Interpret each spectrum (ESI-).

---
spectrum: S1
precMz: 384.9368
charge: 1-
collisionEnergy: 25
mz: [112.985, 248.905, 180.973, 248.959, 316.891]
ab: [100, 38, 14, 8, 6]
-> Likely inorganic or metal-containing ion. RT = 3.0 min

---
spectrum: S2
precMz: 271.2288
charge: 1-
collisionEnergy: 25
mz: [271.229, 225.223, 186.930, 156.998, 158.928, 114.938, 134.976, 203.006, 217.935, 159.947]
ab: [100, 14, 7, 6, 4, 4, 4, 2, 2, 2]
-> Composition C16H31O3-; not identified further. RT = 3.0 min

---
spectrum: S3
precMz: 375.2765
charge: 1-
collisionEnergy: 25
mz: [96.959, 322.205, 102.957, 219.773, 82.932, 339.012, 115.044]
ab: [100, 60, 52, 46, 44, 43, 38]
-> Ion formula probably C20H39O6-. Much of the strong signal is not assigned to this ion. RT = 3.0 min

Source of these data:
Source: Homo sapiens
Mass spectrometer: ABI Sciex 6600 TripleTOF
Study design: Untargeted metabolomics of wild-type and circLARP2-deficient (CRISPR knockout) PLC hepatocellular carcinoma cells. The study asks how loss of this circular RNA changes cellular metabolism and lipid content.
Genotype: circLARP2 knockout
Material: Cultured cells
Strain: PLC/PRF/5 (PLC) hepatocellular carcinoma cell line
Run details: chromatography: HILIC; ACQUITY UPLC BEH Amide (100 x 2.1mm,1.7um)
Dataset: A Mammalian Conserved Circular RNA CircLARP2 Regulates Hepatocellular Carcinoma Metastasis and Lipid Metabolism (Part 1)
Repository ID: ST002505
